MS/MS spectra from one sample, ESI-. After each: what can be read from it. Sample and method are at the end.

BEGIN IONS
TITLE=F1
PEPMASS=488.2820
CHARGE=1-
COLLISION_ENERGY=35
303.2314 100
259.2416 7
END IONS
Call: Formula candidates: C24H42NO9- 0.29. Retention 2.5 min.

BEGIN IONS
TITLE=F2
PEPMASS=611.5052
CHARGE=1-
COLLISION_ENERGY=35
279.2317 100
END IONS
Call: Best ion formula, uncertain: C40H67O4-. Retention 2.5 min.
Assigned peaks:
  279.2317 C18H31O2-

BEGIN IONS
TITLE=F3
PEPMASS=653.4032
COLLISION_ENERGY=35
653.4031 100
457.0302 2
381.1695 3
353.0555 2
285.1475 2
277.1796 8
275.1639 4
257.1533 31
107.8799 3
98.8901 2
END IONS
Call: C39H57O8-; most likely C39H58O8 as [M-H]-. No structure assigned. Retention 2.4 min.
Assigned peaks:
  257.1533 C17H21O2-
  275.1639 C17H23O3-
  277.1796 C17H25O3-
  285.1475 C18H21O3-
  381.1695 C23H25O5-
  653.4031 C39H57O8- precursor
Chance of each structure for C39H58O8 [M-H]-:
  CC(C)(C)c1cc(C=CC(=O)OCC(CO)(CO)COC(=O)CCc2cc(C(C)(C)C)c(O)c(C(C)(C)C)c2)cc(C(C)(C)C)c1O (in silico) (0.21)
  none of these (0.79)

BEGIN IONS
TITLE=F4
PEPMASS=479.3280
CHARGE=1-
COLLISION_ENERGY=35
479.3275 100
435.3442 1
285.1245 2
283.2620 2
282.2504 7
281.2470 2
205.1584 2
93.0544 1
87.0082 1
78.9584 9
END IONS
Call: No annotation. Retention 2.5 min.

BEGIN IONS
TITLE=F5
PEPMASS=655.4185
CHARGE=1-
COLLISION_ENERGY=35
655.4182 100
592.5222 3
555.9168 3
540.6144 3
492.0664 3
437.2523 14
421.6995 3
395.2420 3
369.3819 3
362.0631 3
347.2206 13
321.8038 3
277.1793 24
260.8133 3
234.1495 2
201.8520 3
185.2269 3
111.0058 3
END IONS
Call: [M-H]- of C39H60O8; best candidate, uncertain: CC(C)(C)c1cc(CCC(=O)OCC(CO)(CO)COC(=O)CCc2cc(C(C)(C)C)c(O)c(C(C)(C)C)c2)cc(C(C)(C)C)c1O. Retention 2.4 min.
Assigned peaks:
  185.2269 C13H29-
  277.1793 C17H25O3-
  347.2206 C21H31O4-
  395.2420 C22H35O6-
  437.2523 C24H37O7-
  655.4182 C39H59O8- precursor
Chance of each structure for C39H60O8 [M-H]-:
  CC(C)(C)c1cc(CCC(=O)OCC(CO)(CO)COC(=O)CCc2cc(C(C)(C)C)c(O)c(C(C)(C)C)c2)cc(C(C)(C)C)c1O (0.58)
  none of these (0.42)

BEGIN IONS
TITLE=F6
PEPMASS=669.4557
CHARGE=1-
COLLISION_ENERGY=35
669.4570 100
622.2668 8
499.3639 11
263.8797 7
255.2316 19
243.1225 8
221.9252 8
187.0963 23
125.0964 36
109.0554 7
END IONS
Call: Best ion formula, uncertain: C37H65O10-. Retention 2.4 min.
Assigned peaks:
  125.0964 C8H13O-
  187.0963 C9H15O4-
  243.1225 C12H19O5-
  255.2316 C16H31O2-
  499.3639 C28H51O7-
  669.4570 C37H65O10- precursor

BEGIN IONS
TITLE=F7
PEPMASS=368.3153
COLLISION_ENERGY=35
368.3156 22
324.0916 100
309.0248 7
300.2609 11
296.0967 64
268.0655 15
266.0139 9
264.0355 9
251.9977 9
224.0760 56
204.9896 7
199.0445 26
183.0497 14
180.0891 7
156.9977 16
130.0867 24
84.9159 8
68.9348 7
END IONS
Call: Composition C22H42NO3-; not identified further. A better scan would help confirm this. Much of the strong signal is not assigned to this ion. The spectrum may be mixed. Retention 2.4 min.

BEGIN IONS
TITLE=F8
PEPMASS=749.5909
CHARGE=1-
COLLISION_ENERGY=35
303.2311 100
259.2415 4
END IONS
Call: Formula candidates: C45H81O8- 0.64; C52H77O3- 0.14; C40H81N2O10- 0.08. Top candidate: [M-H]- of C45H82O8. If C45H81O8-: fragments: 303.2311 C20H31O2-, 259.2415 C19H31-. Retention 2.5 min.

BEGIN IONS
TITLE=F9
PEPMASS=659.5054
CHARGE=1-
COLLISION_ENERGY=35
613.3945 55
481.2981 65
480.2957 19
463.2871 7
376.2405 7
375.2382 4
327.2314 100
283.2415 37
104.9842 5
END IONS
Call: Best ion formula, uncertain: C36H72N2O6P-. A better scan would help confirm this. Much of the strong signal is not assigned to this ion. Retention 2.4 min.

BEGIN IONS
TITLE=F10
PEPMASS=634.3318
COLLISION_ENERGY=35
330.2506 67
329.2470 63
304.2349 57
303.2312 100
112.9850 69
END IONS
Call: Best ion formula, uncertain: C28H54NNaO11P-. Another ion of the same compound would help confirm this. The spectrum may be mixed. Retention 2.5 min.
Assigned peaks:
  112.9850 C2H2NaO4-

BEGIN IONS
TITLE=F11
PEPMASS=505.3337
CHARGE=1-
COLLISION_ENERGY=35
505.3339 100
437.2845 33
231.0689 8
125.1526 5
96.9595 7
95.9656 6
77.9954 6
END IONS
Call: Formula candidates: C30H49O4S- 0.47. Retention 2.6 min.

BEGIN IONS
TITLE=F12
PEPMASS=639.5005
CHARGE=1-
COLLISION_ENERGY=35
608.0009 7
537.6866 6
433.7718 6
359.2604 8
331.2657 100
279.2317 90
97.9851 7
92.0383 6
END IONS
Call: C41H67O5-; most likely C41H68O5 as [M-H]-. No structure assigned. A better scan would help confirm this. Retention 2.6 min.
Assigned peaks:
  279.2317 C18H31O2-
  331.2657 C22H35O2-
  359.2604 C23H35O3-

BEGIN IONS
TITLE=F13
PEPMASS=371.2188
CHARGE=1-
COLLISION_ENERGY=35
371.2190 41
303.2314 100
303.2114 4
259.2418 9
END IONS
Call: Formula candidates: C23H31O4- 0.53. Top candidate: [M-H]- of C23H32O4. Retention 2.5 min.

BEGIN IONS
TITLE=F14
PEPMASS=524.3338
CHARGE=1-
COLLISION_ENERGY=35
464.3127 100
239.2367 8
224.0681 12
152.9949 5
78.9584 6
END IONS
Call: C25H51NO8P-; most likely C24H50NO6P as [M+HCOO]-. No structure assigned. Class: Glycerophospholipids. Retention 2.6 min.
Assigned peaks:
  78.9584 O3P-
  152.9949 C3H6O5P-
  224.0681 C7H15NO5P-
  239.2367 C16H31O-
  464.3127 C23H47NO6P- (C2H4O2 lost)

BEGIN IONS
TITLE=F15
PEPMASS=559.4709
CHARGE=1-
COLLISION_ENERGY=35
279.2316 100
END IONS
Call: Composition C36H63O4-; not identified further. A better scan would help confirm this. Retention 2.5 min.
Assigned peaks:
  279.2316 C18H31O2-

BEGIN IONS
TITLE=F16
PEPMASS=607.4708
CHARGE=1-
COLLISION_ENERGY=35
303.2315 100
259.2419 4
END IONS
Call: Composition C40H63O4-; not identified further. Class: Fatty Acyls. Retention 2.5 min.
Assigned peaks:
  259.2419 C19H31-
  303.2315 C20H31O2-

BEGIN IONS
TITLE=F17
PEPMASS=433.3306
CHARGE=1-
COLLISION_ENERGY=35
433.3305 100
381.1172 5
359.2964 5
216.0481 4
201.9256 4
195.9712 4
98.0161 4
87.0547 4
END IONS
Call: Best ion formula, uncertain: C27H45O4-. A better scan would help confirm this. Retention 2.6 min.

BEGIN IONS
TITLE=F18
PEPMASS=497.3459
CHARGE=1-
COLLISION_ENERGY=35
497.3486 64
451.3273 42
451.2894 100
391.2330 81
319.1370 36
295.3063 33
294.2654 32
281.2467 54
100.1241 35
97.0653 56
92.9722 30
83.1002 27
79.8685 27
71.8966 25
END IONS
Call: Composition C28H49O7-; not identified further. A better scan would help confirm this. Much of the strong signal is not assigned to this ion. Retention 2.5 min.

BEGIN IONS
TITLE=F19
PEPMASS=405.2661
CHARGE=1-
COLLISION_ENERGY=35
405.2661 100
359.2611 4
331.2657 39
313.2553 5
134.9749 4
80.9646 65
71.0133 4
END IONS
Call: Losses from the precursor: C2H2O3 to 331.2657. Formula candidates: C21H41O5S- 0.42. Retention 2.5 min.

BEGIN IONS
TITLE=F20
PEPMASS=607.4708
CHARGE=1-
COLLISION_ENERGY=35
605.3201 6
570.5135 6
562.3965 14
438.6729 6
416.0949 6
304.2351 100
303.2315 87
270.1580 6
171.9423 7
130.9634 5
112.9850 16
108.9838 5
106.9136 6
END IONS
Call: Best ion formula, uncertain: C40H63O4-. A better scan would help confirm this. Much of the strong signal is not assigned to this ion. Retention 2.5 min.

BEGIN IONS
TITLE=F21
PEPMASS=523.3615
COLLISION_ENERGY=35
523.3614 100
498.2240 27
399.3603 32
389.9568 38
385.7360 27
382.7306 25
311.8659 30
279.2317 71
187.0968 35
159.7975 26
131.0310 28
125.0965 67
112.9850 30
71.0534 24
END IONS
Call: Composition C30H51O7-; not identified further. A better scan would help confirm this. Retention 2.4 min.

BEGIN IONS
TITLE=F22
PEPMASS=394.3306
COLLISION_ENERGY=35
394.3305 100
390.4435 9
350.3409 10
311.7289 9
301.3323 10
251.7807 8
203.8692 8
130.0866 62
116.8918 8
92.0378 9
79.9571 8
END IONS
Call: Tentatively the lipid FA 18:1 amide of leucine (C24H45NO3, [M-H]-). The spectrum may be mixed. Retention 2.4 min.
Assigned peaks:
  130.0866 C6H12NO2-
  350.3409 C23H44NO- (CO2 lost)
  394.3305 C24H44NO3- precursor

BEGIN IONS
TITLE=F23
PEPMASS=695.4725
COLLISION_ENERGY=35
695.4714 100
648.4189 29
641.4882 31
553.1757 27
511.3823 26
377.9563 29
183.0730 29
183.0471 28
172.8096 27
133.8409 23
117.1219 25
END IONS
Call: Best ion formula, uncertain: C39H67O10-. A better scan would help confirm this. Much of the strong signal is not assigned to this ion. Retention 2.4 min.

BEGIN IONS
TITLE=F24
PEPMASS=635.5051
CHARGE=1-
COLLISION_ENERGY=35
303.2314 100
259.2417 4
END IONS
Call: Tentatively CCC=CCC=CCC=CCC=CCCCCCCC(=O)OC(C=CCC=CCC=CCCCCC)CCCCCCCC(=O)O or a related isomer (C42H68O4, [M-H]-). Retention 2.5 min.
Assigned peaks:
  259.2417 C19H31-
  303.2314 C20H31O2-
Chance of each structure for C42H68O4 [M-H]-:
  CCC=CCC=CCC=CCC=CCCCCCCC(=O)OC(C=CCC=CCC=CCCCCC)CCCCCCCC(=O)O (0.61)
  none of these (0.39)

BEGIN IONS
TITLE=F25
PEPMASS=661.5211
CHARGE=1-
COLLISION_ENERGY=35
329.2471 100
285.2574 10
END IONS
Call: Best ion formula, uncertain: C44H69O4-. Retention 2.5 min.
Assigned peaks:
  285.2574 C21H33-
  329.2471 C22H33O2-
Chance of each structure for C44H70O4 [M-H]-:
  CCC=CCC=CCC=CCC=CCC=CCCCCCC(=O)OC(C=CCC=CCC=CCCCCC)CCCCCCCC(=O)O (0.45)
  none of these (0.55)

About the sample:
Species: Homo sapiens
Instrument: Obitrap ID-X Tribrid
Study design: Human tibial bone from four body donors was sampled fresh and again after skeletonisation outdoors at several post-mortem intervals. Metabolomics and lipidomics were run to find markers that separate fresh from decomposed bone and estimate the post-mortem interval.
Clinical group: deceased body donor
Material: tibial bone
Decomposition stage: Fresh
Time: 2-10 days (fresh, pre-placement)
Method: HILIC, negative ESI, metabolomics
Title: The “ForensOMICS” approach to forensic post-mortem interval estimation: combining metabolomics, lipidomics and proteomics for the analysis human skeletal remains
